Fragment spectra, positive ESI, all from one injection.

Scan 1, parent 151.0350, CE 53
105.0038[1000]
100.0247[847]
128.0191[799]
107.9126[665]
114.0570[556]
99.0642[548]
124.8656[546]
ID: Likely magnesium adduct ion: MgC5H7N2O2+. Observed at 928 s.

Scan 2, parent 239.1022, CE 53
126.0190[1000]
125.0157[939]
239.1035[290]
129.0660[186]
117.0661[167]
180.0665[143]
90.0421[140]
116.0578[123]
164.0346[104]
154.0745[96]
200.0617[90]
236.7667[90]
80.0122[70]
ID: Ion formula C13H17ClNO+; adduct and structure open. What was isolated is the M+1 isotope of that ion. Observed at 928 s.

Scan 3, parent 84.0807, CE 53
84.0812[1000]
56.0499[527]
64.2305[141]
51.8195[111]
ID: Ion C5H10N+, likely [M+H]+ of C5H9N; structure open. A better scan would help confirm this. The spectrum may be mixed. Observed at 928 s.
Candidates for C5H9N [M+H]+, with the chance of each: 2-Methylbutyronitrile, CCC(C)C#N (0.24); 1-methyl-1-azaspiro[2.2]pentane, CN1CC12CC2 (0.03); other (0.73)
Annotated peaks: 84.0812: precursor; 56.0499: C3H6N+ loss of C2H4

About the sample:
Species: Rattus norvegicus
Acquired on: Thermo Q Exactive Orbitrap
Preparation in this study: Serum (100 µL) extracted with cold methanol/acetone/acetonitrile (1:1:1), dried, reconstituted in methanol/acetonitrile; ZIC-HILIC LC-HRMS on Q Exactive Orbitrap, data-dependent MS2, Compound Discoverer.
Material: serum
Treatment: fluoxetine
Health: control (group housed)
Dose: 15 mg/kg/day
Time: 3 weeks treatment
Project: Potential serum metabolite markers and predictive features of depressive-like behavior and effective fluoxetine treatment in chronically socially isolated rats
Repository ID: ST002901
